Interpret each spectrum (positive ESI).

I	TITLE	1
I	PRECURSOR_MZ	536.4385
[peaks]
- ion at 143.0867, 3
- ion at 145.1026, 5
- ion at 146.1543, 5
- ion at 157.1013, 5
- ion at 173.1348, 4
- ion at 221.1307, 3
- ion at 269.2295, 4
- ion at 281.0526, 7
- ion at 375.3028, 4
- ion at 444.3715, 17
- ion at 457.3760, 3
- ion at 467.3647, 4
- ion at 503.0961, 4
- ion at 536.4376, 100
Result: Fragments with one fitting formula: 157.1013 C12H13+, 146.1543 C8H20NO+, 143.0867 C11H11+. Elutes at 570 s.

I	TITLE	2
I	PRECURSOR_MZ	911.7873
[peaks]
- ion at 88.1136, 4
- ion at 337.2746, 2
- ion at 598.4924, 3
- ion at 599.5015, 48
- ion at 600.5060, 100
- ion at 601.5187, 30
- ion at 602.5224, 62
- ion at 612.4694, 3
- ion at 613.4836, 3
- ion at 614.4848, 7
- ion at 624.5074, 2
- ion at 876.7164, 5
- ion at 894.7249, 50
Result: Ion formula probably C58H104NO6+. The selected precursor is its M+1 isotope peak. Elutes at 571 s.

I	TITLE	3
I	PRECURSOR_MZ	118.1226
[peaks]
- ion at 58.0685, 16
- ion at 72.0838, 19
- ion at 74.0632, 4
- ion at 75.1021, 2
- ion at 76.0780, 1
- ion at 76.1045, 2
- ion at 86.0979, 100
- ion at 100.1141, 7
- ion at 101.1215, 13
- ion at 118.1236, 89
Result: Ion formula probably C6H16NO+. The call may need more than this one scan. Elutes at 572 s.

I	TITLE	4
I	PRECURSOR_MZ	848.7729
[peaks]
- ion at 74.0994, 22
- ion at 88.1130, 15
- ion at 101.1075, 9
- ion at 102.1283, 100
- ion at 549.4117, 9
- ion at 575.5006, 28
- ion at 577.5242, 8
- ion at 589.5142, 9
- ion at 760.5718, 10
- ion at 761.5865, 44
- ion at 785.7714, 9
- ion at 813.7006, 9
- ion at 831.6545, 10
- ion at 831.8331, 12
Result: Fragments with one fitting formula: 102.1283 C6H16N+, 101.1075 C5H13N2+, 88.1130 C5H14N+. Elutes at 573 s.

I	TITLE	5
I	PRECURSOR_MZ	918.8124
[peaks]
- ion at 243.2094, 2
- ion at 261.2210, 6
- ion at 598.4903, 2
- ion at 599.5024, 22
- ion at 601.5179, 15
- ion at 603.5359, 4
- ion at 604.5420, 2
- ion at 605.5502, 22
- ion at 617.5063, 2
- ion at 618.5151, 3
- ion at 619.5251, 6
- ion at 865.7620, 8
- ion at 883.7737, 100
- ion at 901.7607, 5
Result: Ion formula probably C57H108NO7+. Elutes at 574 s.
Fragment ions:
m/z 883.7737 C57H103O6+ (loss of H2O + NH3)
m/z 865.7620 C57H101O5+ (loss of 2 H2O + NH3)
m/z 605.5502 C39H73O4+
m/z 601.5179 C39H69O4+
m/z 261.2210 C18H29O+

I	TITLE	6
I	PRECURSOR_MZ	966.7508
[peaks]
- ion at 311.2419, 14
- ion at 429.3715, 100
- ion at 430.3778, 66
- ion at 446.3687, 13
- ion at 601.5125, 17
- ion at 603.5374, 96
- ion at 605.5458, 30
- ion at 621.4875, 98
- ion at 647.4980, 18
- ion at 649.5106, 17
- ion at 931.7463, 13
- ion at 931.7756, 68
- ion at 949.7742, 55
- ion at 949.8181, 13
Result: Likely formula C63H96O6 ([M+NH4]+, ion C63H100NO6+). Confidence 0.86. Elutes at 582 s.
Fragment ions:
m/z 931.7463 C63H97NO4+•
m/z 649.5106 C42H67NO4+•
m/z 621.4875 C41H65O4+
m/z 603.5374 C39H71O4+
m/z 429.3715 C29H49O2+

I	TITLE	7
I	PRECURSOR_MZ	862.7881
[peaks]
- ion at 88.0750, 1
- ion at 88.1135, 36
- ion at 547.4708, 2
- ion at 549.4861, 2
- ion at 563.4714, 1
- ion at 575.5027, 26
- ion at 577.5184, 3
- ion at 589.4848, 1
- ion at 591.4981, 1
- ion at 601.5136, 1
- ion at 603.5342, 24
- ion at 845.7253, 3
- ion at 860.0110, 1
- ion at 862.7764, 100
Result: The ion is C54H104NO6+. Likely class: Glycerolipids. Confidence 0.98. Elutes at 586 s.
Fragment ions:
m/z 603.5342 C39H71O4+
m/z 577.5184 C37H69O4+
m/z 575.5027 C37H67O4+
m/z 549.4861 C35H65O4+
m/z 547.4708 C35H63O4+

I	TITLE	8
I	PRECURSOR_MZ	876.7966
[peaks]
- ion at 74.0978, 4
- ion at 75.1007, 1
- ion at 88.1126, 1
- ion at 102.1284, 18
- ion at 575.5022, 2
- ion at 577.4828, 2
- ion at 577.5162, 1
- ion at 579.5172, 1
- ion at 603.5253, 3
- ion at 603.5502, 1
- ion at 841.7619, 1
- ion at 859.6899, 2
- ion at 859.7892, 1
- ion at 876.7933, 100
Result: Fragments with one fitting formula: 102.1284 C6H16N+, 88.1126 C5H14N+. Elutes at 590 s.

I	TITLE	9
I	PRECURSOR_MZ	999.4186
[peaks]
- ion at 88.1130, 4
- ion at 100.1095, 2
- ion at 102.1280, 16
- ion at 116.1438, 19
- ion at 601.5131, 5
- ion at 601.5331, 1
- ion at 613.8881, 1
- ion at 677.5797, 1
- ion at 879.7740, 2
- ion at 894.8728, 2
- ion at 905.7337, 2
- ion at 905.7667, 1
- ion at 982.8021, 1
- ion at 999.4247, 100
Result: Fragments with one fitting formula: 116.1438 C7H18N+, 102.1280 C6H16N+, 88.1130 C5H14N+. Elutes at 625 s.

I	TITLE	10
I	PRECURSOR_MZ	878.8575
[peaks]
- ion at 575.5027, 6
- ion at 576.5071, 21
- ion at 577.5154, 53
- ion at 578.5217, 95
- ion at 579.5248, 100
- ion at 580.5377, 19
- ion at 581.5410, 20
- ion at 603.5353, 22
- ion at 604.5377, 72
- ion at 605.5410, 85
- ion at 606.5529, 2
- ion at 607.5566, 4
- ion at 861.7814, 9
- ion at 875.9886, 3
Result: Ion formula probably C56H112NO5+. Elutes at 634 s.

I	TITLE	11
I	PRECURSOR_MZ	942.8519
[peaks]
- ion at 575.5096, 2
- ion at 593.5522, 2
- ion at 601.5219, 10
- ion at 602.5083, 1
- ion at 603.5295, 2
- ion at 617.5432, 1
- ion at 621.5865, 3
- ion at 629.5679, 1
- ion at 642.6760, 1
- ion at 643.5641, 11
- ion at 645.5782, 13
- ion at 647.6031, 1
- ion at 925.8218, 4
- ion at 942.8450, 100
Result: The ion is C60H112NO6+. Confidence 0.99. Elutes at 648 s.
Fragment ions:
m/z 942.8450 C60H112NO6+ precursor
m/z 925.8218 C60H109O6+ (loss of NH3)
m/z 647.6031 C42H79O4+
m/z 643.5641 C42H75O4+
m/z 601.5219 C39H69O4+
m/z 593.5522 C38H73O4+

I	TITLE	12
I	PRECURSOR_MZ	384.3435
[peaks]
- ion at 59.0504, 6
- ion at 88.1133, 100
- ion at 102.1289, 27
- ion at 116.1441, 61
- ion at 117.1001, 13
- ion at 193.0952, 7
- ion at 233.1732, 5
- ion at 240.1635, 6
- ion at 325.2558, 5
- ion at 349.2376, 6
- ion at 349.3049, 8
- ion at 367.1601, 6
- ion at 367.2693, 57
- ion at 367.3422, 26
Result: Fragments with one fitting formula: 116.1441 C7H18N+, 102.1289 C6H16N+, 88.1133 C5H14N+. Elutes at 651 s.

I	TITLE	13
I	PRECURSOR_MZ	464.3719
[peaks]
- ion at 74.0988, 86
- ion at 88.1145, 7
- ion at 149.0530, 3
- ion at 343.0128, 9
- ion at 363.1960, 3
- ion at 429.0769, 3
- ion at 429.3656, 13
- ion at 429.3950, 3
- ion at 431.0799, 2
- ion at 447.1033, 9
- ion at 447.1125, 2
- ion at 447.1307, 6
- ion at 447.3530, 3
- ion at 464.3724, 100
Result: Ion formula probably C28H50NO4+. This scan alone may not settle the call. Elutes at 659 s.

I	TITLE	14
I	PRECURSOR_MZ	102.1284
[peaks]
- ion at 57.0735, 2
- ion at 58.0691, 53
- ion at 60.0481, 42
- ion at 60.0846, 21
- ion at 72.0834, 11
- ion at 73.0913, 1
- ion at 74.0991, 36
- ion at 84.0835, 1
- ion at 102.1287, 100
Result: Ion formula probably C6H16N+. Much of the strong signal is not assigned to this ion. Elutes at 677 s.

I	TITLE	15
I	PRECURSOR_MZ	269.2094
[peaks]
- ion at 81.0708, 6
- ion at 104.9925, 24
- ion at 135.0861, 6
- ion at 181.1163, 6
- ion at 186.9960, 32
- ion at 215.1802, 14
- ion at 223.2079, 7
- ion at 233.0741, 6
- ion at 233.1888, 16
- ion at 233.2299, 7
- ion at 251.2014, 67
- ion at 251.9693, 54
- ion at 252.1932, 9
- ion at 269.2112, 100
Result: Neutral losses: 2 H2O to 233.1888. Elutes at 682 s.

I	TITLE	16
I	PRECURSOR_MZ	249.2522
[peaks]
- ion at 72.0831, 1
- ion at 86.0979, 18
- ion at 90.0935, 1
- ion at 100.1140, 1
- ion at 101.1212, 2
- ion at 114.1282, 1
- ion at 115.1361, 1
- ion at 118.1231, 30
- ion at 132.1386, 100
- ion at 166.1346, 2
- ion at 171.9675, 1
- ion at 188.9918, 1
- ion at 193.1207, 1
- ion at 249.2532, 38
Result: Fragments with one fitting formula: 132.1386 C7H18NO+, 118.1231 C6H16NO+. Elutes at 686 s.

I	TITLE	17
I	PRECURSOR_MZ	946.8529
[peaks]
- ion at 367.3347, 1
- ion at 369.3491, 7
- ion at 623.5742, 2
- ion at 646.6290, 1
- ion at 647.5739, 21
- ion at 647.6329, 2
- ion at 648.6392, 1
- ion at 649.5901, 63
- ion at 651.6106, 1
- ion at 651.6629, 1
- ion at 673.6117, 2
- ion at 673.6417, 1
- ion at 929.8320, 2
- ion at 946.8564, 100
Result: Ion formula probably C63H112NO4+. Confidence 0.64. Elutes at 689 s.
Possible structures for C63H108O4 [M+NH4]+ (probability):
0.20 CCCCCC=CCC=CCCCCCCCC(=O)OC(CC=CCCCCCCCC(=O)OC1CCC2(C)C(=CCC3C2CCC2(C)C(C(C)CCCC(C)C)CCC32)C1)CCCCCC (in silico)
0.80 not listed
Fragment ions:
m/z 946.8564 C63H112NO4+ precursor
m/z 649.5901 C45H77O2+

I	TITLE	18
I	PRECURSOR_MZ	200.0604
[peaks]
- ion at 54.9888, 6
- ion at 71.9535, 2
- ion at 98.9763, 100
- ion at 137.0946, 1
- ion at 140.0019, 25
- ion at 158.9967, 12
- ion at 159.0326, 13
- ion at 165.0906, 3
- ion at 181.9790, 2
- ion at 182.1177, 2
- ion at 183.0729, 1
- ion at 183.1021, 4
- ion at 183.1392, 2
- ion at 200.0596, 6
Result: Probably not a sample metabolite as such: calcium adduct ion, CaC7H14NO3+. Confidence 0.58. Elutes at 694 s.

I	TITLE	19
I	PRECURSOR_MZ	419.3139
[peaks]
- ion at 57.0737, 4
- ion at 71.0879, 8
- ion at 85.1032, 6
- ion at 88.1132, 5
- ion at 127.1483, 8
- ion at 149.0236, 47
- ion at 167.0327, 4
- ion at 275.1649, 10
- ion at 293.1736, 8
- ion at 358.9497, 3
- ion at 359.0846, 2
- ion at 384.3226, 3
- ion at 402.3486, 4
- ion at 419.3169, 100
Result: Fragments with one fitting formula: 127.1483 C9H19+, 88.1132 C5H14N+. Elutes at 702 s.

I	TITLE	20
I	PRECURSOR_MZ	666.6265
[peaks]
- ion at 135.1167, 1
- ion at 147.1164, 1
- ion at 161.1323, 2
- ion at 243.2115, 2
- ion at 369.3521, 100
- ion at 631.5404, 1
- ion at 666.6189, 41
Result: Ranked ion formulas (unconfirmed): C44H80N3O+ (score 0.39, explains 94%). Elutes at 720 s.

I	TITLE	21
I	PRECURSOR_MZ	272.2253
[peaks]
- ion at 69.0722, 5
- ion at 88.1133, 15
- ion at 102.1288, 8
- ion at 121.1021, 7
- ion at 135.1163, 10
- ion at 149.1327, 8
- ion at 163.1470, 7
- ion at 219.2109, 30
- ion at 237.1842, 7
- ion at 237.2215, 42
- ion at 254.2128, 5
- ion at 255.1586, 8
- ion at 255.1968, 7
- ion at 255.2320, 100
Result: Unassigned. Elutes at 757 s.

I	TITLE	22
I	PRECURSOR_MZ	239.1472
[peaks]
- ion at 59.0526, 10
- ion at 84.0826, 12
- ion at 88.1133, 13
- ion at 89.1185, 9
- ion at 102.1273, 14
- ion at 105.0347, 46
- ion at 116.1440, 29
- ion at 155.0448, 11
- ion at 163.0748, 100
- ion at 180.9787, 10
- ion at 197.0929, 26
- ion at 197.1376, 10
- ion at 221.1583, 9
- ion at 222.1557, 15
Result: Fragments with one fitting formula: 116.1440 C7H18N+, 102.1273 C6H16N+, 88.1133 C5H14N+. Elutes at 760 s.

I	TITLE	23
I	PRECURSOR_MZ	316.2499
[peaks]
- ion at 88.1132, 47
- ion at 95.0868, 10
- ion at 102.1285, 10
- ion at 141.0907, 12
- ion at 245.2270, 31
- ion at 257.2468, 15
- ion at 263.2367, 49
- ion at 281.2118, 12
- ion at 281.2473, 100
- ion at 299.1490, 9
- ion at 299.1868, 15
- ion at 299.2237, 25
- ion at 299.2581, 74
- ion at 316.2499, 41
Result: Ion formula probably C17H34NO4+. Elutes at 764 s.

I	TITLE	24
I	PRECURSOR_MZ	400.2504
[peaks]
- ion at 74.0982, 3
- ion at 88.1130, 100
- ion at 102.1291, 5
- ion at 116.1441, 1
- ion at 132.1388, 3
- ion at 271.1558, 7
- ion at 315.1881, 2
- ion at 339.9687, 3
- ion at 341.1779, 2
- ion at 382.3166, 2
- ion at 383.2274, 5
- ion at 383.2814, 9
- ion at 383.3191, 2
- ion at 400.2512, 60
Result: Fragments with one fitting formula: 88.1130 C5H14N+. Ranked ion formulas (unconfirmed): C21H38NO4S+ (score 0.25, explains 57%). Elutes at 780 s.

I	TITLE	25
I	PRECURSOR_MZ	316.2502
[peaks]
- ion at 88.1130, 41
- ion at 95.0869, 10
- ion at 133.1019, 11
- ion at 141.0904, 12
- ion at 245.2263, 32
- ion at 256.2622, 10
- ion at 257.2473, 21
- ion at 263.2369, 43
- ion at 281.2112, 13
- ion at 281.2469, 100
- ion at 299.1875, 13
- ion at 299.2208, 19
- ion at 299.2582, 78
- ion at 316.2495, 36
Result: Ion formula probably C17H34NO4+. Elutes at 802 s.

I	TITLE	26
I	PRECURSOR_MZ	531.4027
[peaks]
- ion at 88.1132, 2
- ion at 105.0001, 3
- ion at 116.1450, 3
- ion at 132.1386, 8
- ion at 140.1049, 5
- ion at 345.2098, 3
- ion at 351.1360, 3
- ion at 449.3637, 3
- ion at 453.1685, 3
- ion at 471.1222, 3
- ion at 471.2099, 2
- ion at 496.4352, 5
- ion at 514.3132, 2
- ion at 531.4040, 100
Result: Fragments with one fitting formula: 132.1386 C7H18NO+, 88.1132 C5H14N+. Elutes at 816 s.

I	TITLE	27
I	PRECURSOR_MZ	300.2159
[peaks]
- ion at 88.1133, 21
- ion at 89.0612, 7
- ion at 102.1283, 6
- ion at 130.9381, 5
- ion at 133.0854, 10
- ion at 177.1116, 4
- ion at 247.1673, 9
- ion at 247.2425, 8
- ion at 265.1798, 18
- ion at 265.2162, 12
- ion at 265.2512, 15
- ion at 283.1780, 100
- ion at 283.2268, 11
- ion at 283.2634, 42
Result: Neutral losses: H2O + NH3 to 265.1798. Fragments with one fitting formula: 102.1283 C6H16N+, 88.1133 C5H14N+. Elutes at 849 s.

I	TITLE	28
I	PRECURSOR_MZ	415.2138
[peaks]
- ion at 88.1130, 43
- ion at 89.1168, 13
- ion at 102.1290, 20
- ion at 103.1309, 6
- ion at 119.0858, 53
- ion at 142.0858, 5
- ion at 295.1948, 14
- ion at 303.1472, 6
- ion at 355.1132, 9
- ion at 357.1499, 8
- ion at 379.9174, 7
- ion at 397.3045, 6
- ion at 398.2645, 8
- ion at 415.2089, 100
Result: Fragments with one fitting formula: 119.0858 C9H11+, 102.1290 C6H16N+, 88.1130 C5H14N+. Elutes at 865 s.

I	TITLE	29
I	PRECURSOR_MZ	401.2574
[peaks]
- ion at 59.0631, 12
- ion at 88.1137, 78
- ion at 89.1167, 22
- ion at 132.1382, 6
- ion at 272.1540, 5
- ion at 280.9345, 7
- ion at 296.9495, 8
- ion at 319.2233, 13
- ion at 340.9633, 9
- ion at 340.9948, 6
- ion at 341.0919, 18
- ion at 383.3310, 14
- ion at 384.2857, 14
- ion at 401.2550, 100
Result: Fragments with one fitting formula: 132.1382 C7H18NO+. Elutes at 881 s.

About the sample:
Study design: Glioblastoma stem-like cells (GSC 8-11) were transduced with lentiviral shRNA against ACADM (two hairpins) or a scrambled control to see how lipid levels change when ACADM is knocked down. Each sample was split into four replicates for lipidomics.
Run type: pooled QC
Data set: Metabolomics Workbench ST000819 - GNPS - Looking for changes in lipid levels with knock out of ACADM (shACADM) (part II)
